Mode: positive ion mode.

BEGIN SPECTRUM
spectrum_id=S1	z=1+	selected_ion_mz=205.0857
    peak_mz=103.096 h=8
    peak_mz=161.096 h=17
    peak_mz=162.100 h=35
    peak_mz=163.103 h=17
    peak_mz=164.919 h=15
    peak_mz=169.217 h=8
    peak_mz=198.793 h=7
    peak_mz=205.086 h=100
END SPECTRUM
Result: Ion formula probably C12H13O3+. A better scan would help confirm this. Retention time: 4.9 min.

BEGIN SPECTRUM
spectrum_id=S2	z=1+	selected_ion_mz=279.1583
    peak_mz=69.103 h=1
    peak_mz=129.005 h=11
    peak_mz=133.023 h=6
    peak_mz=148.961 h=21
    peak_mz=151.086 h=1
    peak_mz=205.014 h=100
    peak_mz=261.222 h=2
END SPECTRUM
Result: The ion is C16H23O4+. A better scan would help confirm this. Some main peaks are unassigned, so the spectrum may be mixed. Retention time: 4.1 min.

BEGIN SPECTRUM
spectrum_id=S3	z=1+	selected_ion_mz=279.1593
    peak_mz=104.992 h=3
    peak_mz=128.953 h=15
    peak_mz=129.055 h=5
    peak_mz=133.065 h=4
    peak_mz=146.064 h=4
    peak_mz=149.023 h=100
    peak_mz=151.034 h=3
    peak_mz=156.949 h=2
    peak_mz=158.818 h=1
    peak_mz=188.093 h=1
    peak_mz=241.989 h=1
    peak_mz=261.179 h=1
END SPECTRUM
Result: C16H23O4+; most likely C16H22O4 as [M+H]+. No structure assigned. Likely class: Benzene and substituted derivatives. (p = 0.96). Retention time: 2.7 min.
Fragment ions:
- 129.055 C6H9O3+
- 149.023 C8H5O3+
Structure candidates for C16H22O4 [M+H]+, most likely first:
- Dibutyl phthalate, CCCCOC(=O)c1ccccc1C(=O)OCCCC (0.30)
- Diisobutyl phthalate, CC(C)COC(=O)c1ccccc1C(=O)OCC(C)C (0.11)
- MEHP, CCCCC(CC)COC(=O)c1ccccc1C(=O)O (0.07)
- Octyl hydrogen phthalate, CCCCCCCCOC(=O)c1ccccc1C(=O)O (0.05)
- not listed (0.47)

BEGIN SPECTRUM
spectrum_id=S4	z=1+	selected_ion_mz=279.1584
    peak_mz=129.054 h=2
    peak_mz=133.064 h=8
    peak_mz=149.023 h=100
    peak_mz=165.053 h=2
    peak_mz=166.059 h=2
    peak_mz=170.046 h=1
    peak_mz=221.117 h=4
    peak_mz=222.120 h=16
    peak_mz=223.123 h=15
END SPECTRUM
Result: C16H23O4+; most likely C16H22O4 as [M+H]+. No structure assigned. (p = 0.87). Retention time: 4.8 min.
Fragment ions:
- 133.064 C9H9O+
- 149.023 C8H5O3+
Structure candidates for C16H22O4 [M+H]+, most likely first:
- Diisobutyl phthalate, CC(C)COC(=O)c1ccccc1C(=O)OCC(C)C (0.29)
- Dibutyl phthalate, CCCCOC(=O)c1ccccc1C(=O)OCCCC (0.08)
- Octyl hydrogen phthalate, CCCCCCCCOC(=O)c1ccccc1C(=O)O (0.06)
- MEHP, CCCCC(CC)COC(=O)c1ccccc1C(=O)O (0.05)
- not listed (0.52)

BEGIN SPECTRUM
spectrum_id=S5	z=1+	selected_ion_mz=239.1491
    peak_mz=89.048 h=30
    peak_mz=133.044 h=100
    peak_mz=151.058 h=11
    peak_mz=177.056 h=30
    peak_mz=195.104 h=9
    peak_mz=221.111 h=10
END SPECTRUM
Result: The ion is C10H23O6+. A better scan would help confirm this. Some main peaks are unassigned, so the spectrum may be mixed. Retention time: 2.5 min.

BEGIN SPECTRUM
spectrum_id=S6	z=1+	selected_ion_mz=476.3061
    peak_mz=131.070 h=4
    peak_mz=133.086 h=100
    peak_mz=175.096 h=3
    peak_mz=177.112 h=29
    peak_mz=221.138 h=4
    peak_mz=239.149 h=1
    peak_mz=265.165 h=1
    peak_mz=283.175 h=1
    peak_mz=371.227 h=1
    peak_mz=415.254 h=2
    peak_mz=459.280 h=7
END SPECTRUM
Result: Likely decaethylene glycol, OCCOCCOCCOCCOCCOCCOCCOCCOCCOCCO (C20H42O11, [M+NH4]+). (p = 0.87). Retention time: 2.4 min.
Fragment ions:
- 131.070 C6H11O3+
- 133.086 C6H13O3+
- 177.112 C8H17O4+
- 221.138 C10H21O5+
- 459.280 C20H43O11+ (loss of NH3)
Structure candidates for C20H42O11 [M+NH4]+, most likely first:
- decaethylene glycol, OCCOCCOCCOCCOCCOCCOCCOCCOCCOCCO (0.87)
- not listed (0.13)

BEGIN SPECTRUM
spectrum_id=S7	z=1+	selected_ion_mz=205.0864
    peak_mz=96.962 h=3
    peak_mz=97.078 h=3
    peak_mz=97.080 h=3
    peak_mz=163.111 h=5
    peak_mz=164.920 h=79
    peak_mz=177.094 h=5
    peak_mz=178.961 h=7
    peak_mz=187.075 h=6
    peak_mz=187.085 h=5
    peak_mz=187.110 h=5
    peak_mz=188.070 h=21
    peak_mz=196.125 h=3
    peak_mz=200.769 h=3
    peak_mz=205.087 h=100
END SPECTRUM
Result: Ion formula probably C12H13O3+. A better scan would help confirm this. Retention time: 2.8 min.

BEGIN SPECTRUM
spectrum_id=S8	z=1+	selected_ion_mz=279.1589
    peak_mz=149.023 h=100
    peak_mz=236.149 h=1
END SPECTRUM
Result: C16H23O4+; most likely C16H22O4 as [M+H]+. No structure assigned. (p = 0.77). Retention time: 2.3 min.
Fragment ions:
- 149.023 C8H5O3+
Structure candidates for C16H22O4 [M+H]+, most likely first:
- Dibutyl phthalate, CCCCOC(=O)c1ccccc1C(=O)OCCCC (0.27)
- Diisobutyl phthalate, CC(C)COC(=O)c1ccccc1C(=O)OCC(C)C (0.05)
- Octyl hydrogen phthalate, CCCCCCCCOC(=O)c1ccccc1C(=O)O (0.04)
- not listed (0.64)

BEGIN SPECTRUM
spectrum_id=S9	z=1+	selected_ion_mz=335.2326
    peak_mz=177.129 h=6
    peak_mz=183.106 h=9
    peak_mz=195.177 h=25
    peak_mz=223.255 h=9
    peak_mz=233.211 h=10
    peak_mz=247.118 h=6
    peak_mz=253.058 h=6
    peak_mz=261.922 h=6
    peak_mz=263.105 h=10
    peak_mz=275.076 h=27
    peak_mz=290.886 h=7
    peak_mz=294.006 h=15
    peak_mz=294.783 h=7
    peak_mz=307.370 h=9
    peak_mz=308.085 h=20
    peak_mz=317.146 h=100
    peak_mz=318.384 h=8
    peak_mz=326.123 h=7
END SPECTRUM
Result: Ion formula probably C19H31N2O3+. A better scan would help confirm this. Some main peaks are unassigned, so the spectrum may be mixed. Retention time: 4.8 min.

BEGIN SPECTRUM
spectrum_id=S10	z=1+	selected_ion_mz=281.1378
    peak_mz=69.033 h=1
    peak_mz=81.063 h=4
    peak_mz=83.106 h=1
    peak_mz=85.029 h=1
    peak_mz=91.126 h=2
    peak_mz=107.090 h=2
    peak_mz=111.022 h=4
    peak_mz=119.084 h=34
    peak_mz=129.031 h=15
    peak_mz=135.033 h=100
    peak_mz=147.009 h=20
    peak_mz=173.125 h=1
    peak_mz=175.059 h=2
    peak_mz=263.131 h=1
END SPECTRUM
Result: The ion is C15H21O5+. A better scan would help confirm this. Some main peaks are unassigned, so the spectrum may be mixed. Retention time: 4.1 min.

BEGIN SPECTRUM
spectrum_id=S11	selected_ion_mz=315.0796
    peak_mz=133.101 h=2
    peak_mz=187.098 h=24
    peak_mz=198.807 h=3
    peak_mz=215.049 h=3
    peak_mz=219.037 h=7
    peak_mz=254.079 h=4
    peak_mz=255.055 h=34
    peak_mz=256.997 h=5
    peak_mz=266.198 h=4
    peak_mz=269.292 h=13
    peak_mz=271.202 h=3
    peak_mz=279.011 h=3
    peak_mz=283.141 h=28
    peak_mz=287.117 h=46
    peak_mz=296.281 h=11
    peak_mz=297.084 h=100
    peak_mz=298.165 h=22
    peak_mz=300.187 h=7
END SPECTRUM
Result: Ion formula probably C10H16N2NaO8+. Another ion of the same compound would help confirm this. Some main peaks are unassigned, so the spectrum may be mixed. Retention time: 2.4 min.

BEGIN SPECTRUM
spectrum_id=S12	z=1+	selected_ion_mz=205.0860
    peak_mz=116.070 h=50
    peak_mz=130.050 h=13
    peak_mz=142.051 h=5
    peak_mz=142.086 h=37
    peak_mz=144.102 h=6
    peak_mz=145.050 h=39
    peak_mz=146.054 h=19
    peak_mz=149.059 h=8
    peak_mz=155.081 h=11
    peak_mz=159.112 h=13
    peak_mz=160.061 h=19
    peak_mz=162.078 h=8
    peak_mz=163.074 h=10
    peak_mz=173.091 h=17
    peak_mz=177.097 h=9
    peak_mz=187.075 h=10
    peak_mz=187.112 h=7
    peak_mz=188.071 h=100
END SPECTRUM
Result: Ion formula probably C12H13O3+. A better scan would help confirm this. Retention time: 2.3 min.

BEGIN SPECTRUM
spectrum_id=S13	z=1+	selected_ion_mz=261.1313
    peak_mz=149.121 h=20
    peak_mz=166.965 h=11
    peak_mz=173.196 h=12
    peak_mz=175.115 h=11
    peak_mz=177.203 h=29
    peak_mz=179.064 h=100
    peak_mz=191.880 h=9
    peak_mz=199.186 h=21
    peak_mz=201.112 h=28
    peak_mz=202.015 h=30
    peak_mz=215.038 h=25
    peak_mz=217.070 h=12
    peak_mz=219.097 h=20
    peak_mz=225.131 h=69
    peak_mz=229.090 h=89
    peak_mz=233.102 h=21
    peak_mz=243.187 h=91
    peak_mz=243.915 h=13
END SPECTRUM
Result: Ion formula probably C10H22NaO6+. Another ion of the same compound would help confirm this. Some main peaks are unassigned, so the spectrum may be mixed. Retention time: 2.5 min.

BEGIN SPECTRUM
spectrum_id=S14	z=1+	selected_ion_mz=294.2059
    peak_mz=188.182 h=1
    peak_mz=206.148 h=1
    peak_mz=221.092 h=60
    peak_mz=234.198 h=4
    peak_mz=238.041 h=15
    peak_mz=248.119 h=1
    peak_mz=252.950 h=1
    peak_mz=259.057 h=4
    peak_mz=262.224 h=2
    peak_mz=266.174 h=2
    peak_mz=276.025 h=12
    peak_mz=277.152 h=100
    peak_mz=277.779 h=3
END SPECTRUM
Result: The ion is C17H28NO3+. A better scan would help confirm this. Some main peaks are unassigned, so the spectrum may be mixed. Retention time: 4.7 min.

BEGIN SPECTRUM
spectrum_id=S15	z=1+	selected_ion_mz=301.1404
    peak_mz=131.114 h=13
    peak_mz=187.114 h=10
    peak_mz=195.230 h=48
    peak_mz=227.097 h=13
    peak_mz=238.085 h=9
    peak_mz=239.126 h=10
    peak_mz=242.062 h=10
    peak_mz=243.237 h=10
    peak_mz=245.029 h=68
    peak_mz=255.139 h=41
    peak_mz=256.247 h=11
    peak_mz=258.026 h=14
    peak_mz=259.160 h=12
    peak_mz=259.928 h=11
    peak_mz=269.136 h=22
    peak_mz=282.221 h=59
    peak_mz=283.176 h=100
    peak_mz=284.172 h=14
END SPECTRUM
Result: Ion formula probably C16H22NaO4+. A better scan would help confirm this. Retention time: 4.6 min.

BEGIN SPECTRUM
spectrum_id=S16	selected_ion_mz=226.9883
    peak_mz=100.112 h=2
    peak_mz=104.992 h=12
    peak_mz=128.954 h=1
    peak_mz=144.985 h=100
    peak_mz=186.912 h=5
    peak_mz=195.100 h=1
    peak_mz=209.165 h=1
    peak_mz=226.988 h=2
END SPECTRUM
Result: Reads as salt cluster ion (C4H7O5Na4+). (p = 0.97). Retention time: 2.6 min.

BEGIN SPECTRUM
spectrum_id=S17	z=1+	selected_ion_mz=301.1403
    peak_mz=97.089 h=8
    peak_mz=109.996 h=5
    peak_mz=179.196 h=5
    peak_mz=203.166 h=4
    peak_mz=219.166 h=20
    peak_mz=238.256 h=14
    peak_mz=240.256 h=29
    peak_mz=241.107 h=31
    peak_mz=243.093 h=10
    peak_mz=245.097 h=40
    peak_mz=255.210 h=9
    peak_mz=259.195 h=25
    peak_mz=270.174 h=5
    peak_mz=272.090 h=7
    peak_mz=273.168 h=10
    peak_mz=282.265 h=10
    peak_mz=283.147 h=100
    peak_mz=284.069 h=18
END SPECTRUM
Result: The ion is C16H22NaO4+. Another ion of the same compound would help confirm this. Retention time: 3.6 min.

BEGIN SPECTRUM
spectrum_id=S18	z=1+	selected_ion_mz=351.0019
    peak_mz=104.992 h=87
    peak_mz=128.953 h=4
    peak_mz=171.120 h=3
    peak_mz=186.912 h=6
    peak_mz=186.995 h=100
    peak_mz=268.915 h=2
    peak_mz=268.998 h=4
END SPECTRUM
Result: Reads as salt cluster ion (C8H12O8Na5+). (p = 0.97). Retention time: 2.6 min.

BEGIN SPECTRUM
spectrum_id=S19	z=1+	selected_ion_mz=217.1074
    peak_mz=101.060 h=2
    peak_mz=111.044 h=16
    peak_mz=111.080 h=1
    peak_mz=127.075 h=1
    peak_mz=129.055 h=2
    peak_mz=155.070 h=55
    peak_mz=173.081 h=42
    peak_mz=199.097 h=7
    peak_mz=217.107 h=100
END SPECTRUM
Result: Losses from the precursor: H2O to 199.097. By mass alone: 155.070 C8H11O3+, 111.044 C6H7O2+. Retention time: 2.7 min.

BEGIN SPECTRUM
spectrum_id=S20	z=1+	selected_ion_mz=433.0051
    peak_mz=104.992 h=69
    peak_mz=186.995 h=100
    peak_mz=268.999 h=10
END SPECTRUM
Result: Reads as salt cluster ion (C10H15O10Na6+). (p = 0.87). Retention time: 2.6 min.

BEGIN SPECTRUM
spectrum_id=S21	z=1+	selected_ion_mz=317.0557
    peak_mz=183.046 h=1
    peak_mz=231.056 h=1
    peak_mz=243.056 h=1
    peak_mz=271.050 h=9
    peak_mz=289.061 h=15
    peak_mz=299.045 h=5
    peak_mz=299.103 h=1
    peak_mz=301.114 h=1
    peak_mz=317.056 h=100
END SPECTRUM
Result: Losses from the precursor: H2O to 299.045, CO to 289.061, CH2O2 to 271.050. Formula candidates: C13H14N2NaO4S+ 0.52. If right, neutral C13H14N2O4S, [M+Na]+. Under C13H14N2NaO4S+: fragments: 299.045 C13H12N2NaO3S+, 289.061 C12H14N2NaO3S+, 271.050 C12H12N2NaO2S+, 243.056 C11H12N2NaOS+, 231.056 C10H12N2NaOS+. Retention time: 2.3 min.

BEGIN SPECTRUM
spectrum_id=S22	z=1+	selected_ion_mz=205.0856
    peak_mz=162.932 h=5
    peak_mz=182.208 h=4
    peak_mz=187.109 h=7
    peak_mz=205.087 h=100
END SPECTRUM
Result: Ion formula probably C12H13O3+. A better scan would help confirm this. Retention time: 3.7 min.

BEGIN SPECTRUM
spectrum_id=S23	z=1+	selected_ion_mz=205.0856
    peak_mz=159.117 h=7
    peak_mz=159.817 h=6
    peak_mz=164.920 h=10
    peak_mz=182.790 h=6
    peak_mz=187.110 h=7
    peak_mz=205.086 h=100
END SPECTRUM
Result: Ion formula probably C12H13O3+. A better scan would help confirm this. Retention time: 4.3 min.

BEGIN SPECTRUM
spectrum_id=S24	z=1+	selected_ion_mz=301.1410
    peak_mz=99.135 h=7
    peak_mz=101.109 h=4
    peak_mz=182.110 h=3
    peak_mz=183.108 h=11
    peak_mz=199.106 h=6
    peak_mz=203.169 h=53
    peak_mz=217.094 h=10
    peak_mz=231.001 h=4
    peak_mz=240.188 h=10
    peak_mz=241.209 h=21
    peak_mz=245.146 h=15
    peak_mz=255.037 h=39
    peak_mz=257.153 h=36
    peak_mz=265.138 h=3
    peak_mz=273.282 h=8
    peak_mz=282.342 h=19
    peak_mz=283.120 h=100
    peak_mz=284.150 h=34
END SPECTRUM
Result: Ion formula probably C16H22NaO4+. Another ion of the same compound would help confirm this. Retention time: 2.9 min.

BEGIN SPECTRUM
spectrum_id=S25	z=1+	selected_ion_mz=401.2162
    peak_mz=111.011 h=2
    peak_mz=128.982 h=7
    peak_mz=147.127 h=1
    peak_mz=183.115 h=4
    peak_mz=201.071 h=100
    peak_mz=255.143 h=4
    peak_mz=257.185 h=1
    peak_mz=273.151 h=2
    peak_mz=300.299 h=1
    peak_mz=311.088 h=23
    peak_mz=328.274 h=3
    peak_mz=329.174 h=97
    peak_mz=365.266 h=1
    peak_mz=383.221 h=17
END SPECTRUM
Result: Ion formula probably C20H33O8+. Retention time: 3.5 min.

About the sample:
Sample origin: Homo sapiens
Preparation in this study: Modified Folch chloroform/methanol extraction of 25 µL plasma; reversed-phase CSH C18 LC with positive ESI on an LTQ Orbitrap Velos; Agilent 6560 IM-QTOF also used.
Sample: extract: modified Folch chloroform/methanol; material: plasma; method: LC-MS positive mode, Orbitrap Velos, CSH column
Project: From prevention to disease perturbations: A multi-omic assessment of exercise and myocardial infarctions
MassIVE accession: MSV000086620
